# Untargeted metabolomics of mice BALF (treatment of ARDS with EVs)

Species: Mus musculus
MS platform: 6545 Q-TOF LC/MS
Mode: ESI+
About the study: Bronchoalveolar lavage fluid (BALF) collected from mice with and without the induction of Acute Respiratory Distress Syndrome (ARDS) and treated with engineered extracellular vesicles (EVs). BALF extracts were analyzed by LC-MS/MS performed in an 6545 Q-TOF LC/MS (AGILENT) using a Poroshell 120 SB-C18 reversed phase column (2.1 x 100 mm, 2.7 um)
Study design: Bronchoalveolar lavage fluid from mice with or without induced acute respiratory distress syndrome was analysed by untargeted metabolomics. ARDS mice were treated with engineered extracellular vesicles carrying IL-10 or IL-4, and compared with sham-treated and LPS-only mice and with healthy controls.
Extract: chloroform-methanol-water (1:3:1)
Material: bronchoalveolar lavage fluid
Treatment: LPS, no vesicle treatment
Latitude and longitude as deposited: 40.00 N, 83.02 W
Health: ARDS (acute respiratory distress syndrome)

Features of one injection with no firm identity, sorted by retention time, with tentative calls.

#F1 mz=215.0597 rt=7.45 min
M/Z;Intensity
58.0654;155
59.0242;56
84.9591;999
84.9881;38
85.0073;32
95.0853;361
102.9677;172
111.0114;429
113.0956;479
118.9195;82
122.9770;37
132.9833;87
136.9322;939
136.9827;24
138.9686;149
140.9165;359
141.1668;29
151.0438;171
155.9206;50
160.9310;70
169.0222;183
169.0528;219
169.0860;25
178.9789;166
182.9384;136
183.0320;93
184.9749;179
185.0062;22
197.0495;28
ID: Neutral losses: CH2O2 to 169.0528, CH2O2 + H2O to 151.0438. Formula: undetermined. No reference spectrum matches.

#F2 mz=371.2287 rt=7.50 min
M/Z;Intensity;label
57.0311;50;
82.9443;25;
89.0600;999;C4H9O2+
89.1086;21;
117.0901;32;
133.0864;367;C6H13O3+
161.1313;24;
177.1142;115;
188.0822;34;
276.8852;21;
301.8860;34;
306.8701;31;
318.8390;53;
335.8438;34;
ID: Tentative composition C16H35O9+. Another ion of the same compound would help confirm this.

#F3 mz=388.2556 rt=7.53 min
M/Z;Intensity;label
87.0434;83;C4H7O2+
89.0601;923;C4H9O2+ from *CCOCCO
133.0863;999;C6H13O3+ from *CCOCCOCCO
139.0776;52;
177.1138;188;C8H17O4+ from *CCOCCOCCOCCO
195.1205;46;
207.0325;30;
232.8537;38;
255.1033;21;
261.0139;27;
274.8734;50;
275.9262;70;
314.8495;39;
316.8497;26;
327.2070;44;
332.8758;52;
334.9485;27;
336.7841;34;
336.8946;29;
338.8907;28;
352.8892;23;
371.2272;150;C16H35O9+ (NH3 lost)
ID: Likely Octaethylene glycol, OCCOCCOCCOCCOCCOCCOCCOCCO (C16H34O9, [M+NH4]+). Likely class: Organooxygen compounds.
Candidates for C16H34O9 [M+NH4]+, with the chance of each: Octaethylene glycol, OCCOCCOCCOCCOCCOCCOCCOCCO, p=87% | none of these, p=13%

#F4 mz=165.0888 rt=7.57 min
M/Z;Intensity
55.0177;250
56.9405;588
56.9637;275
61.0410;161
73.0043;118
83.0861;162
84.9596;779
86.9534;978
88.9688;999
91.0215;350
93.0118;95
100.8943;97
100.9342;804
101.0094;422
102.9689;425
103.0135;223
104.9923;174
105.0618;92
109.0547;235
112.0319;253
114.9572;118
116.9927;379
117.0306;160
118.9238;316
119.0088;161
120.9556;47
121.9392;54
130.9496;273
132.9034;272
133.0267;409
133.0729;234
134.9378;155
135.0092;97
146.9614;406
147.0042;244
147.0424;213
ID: Formula: undetermined. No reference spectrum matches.

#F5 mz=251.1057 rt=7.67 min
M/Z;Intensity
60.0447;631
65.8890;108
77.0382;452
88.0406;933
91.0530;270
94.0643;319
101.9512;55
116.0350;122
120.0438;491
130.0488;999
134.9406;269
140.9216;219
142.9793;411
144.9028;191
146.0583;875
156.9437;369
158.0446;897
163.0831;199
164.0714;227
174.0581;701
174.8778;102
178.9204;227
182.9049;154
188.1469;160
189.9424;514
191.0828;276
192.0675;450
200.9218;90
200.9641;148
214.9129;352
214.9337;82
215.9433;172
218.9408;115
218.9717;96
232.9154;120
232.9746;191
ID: Neutral losses: C2H4O2 to 191.0828. Formula: undetermined. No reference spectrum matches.

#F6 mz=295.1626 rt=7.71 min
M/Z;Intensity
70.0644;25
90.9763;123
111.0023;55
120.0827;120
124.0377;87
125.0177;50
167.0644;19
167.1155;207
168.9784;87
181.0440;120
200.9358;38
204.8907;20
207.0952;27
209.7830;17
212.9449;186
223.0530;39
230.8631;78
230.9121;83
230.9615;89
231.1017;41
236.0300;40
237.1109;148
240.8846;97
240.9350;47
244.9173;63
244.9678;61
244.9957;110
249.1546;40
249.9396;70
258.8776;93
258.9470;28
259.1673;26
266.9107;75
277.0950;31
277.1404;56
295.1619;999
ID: Neutral losses: CH2O2 to 249.1546. Formula: undetermined. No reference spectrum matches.

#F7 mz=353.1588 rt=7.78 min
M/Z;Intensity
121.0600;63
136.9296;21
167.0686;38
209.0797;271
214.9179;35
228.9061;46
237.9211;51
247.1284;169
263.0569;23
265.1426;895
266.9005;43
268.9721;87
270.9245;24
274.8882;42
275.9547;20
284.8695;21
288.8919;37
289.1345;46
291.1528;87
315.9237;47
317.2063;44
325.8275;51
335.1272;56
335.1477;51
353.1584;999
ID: Formula: undetermined. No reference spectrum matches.

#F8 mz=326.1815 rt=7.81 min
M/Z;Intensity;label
87.0434;25;
89.0233;999;C3H5O3+
89.0592;491;C4H9O2+
125.0184;24;
131.0704;38;
133.0475;33;
133.0860;338;C6H13O3+
164.0808;21;
177.0768;36;
177.1118;55;C8H17O4+
221.1015;163;C9H17O6+
228.9640;49;
233.0474;30;
259.9508;48;
261.9431;22;
265.1243;53;
276.8876;27;
276.9079;32;
280.8382;46;
309.1555;35;
326.1792;151;C13H28NO8+ precursor
ID: Likely 1,3,6,9,12,15,18-heptaoxacycloicosan-2-one, O=C1OCCOCCOCCOCCOCCOCCO1 (C13H24O8, [M+NH4]+).
Candidates for C13H24O8 [M+NH4]+, with the chance of each: 1,3,6,9,12,15,18-heptaoxacycloicosan-2-one, O=C1OCCOCCOCCOCCOCCOCCO1, p=71% | none of these, p=29%

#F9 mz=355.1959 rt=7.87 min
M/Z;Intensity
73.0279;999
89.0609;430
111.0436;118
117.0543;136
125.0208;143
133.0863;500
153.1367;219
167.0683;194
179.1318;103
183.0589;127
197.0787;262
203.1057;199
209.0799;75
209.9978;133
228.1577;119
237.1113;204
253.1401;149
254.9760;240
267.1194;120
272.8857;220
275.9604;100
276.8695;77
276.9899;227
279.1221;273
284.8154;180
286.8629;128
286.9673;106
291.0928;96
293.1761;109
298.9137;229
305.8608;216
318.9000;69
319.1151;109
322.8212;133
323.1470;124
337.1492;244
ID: Tentative composition C15H31O9+. A better scan would help confirm this. Much of the strong signal is not assigned to this ion.

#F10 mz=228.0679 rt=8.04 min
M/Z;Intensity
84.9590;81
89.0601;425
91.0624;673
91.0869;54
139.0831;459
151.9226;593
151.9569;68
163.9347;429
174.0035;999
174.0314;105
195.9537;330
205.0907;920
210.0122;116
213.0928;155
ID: Formula: undetermined. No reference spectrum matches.

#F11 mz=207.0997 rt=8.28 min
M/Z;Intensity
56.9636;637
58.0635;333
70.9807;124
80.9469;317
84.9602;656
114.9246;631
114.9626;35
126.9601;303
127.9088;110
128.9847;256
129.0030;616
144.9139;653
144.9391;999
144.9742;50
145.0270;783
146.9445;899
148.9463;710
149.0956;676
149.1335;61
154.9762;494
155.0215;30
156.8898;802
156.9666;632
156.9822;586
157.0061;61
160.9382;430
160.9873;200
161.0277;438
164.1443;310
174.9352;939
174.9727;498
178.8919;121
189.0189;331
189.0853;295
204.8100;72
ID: Formula: undetermined. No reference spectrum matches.

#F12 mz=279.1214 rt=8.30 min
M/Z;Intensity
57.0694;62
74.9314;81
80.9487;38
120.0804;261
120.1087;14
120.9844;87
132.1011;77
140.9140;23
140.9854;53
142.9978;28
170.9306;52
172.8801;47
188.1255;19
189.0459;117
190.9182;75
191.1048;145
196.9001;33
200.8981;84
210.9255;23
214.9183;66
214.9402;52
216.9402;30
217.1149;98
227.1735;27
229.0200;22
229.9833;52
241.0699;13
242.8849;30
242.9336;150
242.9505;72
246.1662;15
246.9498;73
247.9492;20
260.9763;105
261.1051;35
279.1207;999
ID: Formula: undetermined. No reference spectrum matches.

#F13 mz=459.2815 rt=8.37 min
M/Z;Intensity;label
87.0439;56;C4H7O2+
89.0598;999;C4H9O2+ from *CCOCCO
90.0636;25;
113.0608;23;
131.0717;20;
133.0860;641;C6H13O3+ from *CCOCCOCCO
135.1011;23;
177.1132;105;C8H17O4+ from *CCOCCOCCOCCO
221.1429;28;
303.0647;22;
ID: Likely decaethylene glycol, OCCOCCOCCOCCOCCOCCOCCOCCOCCOCCO (C20H42O11, [M+H]+). Likely class: Organooxygen compounds.
Candidates for C20H42O11 [M+H]+, with the chance of each: decaethylene glycol, OCCOCCOCCOCCOCCOCCOCCOCCOCCOCCO, p=81% | none of these, p=19%

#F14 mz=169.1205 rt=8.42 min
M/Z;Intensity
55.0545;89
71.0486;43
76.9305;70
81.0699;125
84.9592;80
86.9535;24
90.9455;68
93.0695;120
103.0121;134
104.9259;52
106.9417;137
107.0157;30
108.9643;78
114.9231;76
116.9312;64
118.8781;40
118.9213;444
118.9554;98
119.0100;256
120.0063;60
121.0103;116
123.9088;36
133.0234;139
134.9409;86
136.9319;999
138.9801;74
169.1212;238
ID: Formula: undetermined. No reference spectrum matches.

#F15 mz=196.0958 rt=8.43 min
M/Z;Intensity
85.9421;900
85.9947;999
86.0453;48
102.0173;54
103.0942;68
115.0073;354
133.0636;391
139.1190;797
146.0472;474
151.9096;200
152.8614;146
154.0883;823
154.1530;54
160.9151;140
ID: Tentative composition C8H15NNaO3+. Another ion of the same compound would help confirm this. Much of the strong signal is not assigned to this ion.

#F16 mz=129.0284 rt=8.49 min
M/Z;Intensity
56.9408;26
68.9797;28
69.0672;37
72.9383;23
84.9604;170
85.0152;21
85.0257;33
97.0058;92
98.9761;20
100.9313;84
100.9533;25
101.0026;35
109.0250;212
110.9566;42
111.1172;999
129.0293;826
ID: Likely inorganic or metal-containing ion. A better scan would help confirm this.
